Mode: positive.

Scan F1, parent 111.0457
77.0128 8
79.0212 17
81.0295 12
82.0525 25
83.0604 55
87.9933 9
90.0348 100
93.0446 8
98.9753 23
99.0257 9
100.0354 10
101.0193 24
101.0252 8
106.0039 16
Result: Not annotated. Observed at 0.3 min.

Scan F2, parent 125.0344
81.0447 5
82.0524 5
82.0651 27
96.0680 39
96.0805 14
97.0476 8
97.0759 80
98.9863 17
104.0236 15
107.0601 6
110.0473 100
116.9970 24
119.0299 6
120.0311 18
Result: Best ion formula, uncertain: C5H5N2O2+. Observed at 0.3 min.

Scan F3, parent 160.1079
83.0491 2
90.0548 8 C3H8NO2+ (loss of C3H6N2)
100.0755 13 C5H10NO+ (loss of CH4N2O)
101.0595 31 C5H9O2+ (loss of CH5N3)
114.0660 3
115.0864 5 C5H11N2O+ (loss of CH3NO)
115.9775 3
118.0860 86 C5H12NO2+ (loss of CH2N2)
131.9723 4
132.0765 14 C4H10N3O2+ (loss of C2H4)
142.0863 2
143.0812 5 C6H11N2O2+ (loss of NH3)
149.9830 2
160.1078 100 C6H14N3O2+ precursor
Result: Likely formula C6H13N3O2 ([M+H]+, ion C6H14N3O2+). Class: Carboxylic acids and derivatives. A better scan would help confirm this. Observed at 0.4 min.
Possible structures for C6H13N3O2 [M+H]+ (probability): ethyl 2-[carbamimidoyl(methyl)amino]acetate, CCOC(=O)CN(C)C(=N)N (0.44); something else (0.56)

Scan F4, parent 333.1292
114.0661 100 C4H8N3O+
126.0661 39 C5H8N3O+
132.0443 11 C8H6NO+
150.0550 5 C8H8NO2+ (loss of C4H10N5NaO2)
155.0009 2
173.0120 13
191.0225 11
245.1030 15 C12H13N4O2+ (loss of H5N2NaO2)
261.0984 5 C12H13N4O3+ (loss of H5N2NaO)
273.0973 10
291.0216 2
Result: [2M+Na]+ of C6H9N3O2, probably histidine, NC(Cc1c[nH]cn1)C(=O)O. Class: Carboxylic acids and derivatives. Another ion of the same compound would help confirm this. Observed at 0.4 min.

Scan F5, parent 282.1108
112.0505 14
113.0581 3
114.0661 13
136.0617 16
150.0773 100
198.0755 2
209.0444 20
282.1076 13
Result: Fragments with one fitting formula: 150.0773 C6H8N5+, 136.0617 C5H6N5+, 114.0661 C4H8N3O+, 112.0505 C4H6N3O+. Possible markers: 136.0617 (protonated adenine). Tentative formulas, best first: C12H17ClN5O+ 0.21. Observed at 0.4 min.

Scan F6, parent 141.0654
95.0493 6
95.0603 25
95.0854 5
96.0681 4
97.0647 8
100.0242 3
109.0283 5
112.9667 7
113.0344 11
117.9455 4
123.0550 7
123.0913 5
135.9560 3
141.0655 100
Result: Likely formula C6H8N2O2 ([M+H]+, ion C6H9N2O2+). Observed at 0.4 min.

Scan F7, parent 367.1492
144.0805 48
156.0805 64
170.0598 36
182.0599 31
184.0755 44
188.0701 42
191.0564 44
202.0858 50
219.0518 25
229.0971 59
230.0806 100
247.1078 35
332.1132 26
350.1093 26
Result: Mass differences fit H2O + NH3 to 332.1132. Tentative formulas, best first: C17H23N2O7+ 0.87. Top candidate: [M+H]+ of C17H22N2O7. Under C17H23N2O7+: peaks explained: 332.1132 C17H18NO6+, 247.1078 C13H15N2O3+, 230.0806 C13H12NO3+, 229.0971 C13H13N2O2+, 202.0858 C12H12NO2+, 188.0701 C11H10NO2+, 184.0755 C12H10NO+, 182.0599 C12H8NO+, 170.0598 C11H8NO+, 156.0805 C11H10N+, 144.0805 C10H10N+. Observed at 0.5 min.

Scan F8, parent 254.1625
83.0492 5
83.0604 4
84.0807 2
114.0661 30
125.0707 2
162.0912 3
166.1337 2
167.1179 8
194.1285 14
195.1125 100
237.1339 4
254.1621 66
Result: Fragments with one fitting formula: 167.1179 C9H15N2O+, 114.0661 C4H8N3O+. Observed at 0.5 min.

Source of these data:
Source given for the study: Homo sapiens
Acquired on: Q Exactive
Sample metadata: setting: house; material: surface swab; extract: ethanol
Dataset: Homechem LCMS data
